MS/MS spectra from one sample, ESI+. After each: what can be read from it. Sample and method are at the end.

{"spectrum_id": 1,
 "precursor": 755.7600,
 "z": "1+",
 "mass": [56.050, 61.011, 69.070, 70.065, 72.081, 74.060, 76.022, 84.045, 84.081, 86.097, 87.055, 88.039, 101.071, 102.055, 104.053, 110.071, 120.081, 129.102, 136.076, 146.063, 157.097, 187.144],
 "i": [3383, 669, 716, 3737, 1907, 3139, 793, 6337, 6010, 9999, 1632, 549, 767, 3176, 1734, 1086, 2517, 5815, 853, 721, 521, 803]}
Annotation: Formula candidates: C47H99N2O4+, score 0.16. By mass alone: 157.097 C7H13N2O2+, 136.076 C8H10NO+, 129.102 C6H13N2O+, 120.081 C8H10N+, 110.071 C5H8N3+, 102.055 C4H8NO2+, 101.071 C4H9N2O+, 88.039 C3H6NO2+, 87.055 C3H7N2O+, 86.097 C5H12N+, 84.081 C5H10N+, 84.045 C4H6NO+, 74.060 C3H8NO+, 72.081 C4H10N+, 70.065 C4H8N+, 69.070 C5H9+, 56.050 C3H6N+. Possible markers: 120.081 (phenylalanine immonium), 86.097 (leucine or isoleucine immonium), 84.081 (lysine or pipecolate immonium). Elutes at 4.0 min.

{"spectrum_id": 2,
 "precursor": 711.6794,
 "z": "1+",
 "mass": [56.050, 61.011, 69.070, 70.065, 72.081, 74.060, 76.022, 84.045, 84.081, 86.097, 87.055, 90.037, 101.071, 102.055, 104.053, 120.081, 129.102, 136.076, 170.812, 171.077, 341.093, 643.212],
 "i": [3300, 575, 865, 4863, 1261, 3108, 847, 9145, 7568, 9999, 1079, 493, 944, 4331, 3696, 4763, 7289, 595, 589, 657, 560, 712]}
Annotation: Formula candidates: C44H91N2O2S+, score 0.29. By mass alone: 136.076 C8H10NO+, 129.102 C6H13N2O+, 120.081 C8H10N+, 102.055 C4H8NO2+, 101.071 C4H9N2O+, 87.055 C3H7N2O+, 86.097 C5H12N+, 84.081 C5H10N+, 84.045 C4H6NO+, 74.060 C3H8NO+, 72.081 C4H10N+, 70.065 C4H8N+, 69.070 C5H9+, 56.050 C3H6N+. Possible markers: 120.081 (phenylalanine immonium), 86.097 (leucine or isoleucine immonium), 84.081 (lysine or pipecolate immonium). Elutes at 4.0 min.

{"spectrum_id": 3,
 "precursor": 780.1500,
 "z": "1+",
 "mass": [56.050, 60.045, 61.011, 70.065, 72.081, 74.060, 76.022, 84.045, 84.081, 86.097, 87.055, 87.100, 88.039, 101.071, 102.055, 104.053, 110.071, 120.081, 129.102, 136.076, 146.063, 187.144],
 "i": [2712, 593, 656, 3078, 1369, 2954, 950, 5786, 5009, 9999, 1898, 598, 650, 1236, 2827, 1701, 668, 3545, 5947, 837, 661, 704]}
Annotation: By mass alone: 136.076 C8H10NO+, 129.102 C6H13N2O+, 120.081 C8H10N+, 110.071 C5H8N3+, 102.055 C4H8NO2+, 101.071 C4H9N2O+, 88.039 C3H6NO2+, 87.055 C3H7N2O+, 86.097 C5H12N+, 84.081 C5H10N+, 84.045 C4H6NO+, 74.060 C3H8NO+, 72.081 C4H10N+, 70.065 C4H8N+, 60.045 C2H6NO+, 56.050 C3H6N+. Possible markers: 120.081 (phenylalanine immonium), 86.097 (leucine or isoleucine immonium), 84.081 (lysine or pipecolate immonium). Elutes at 4.2 min.

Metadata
Organism: Mus musculus
Acquired on: Q Exactive
Run details: material: liver; extract: methanol-water (1:1); method: reverse phase C18, positive ESI, Q Exactive
Dataset: ABX 3D Mouse Plates 1-16
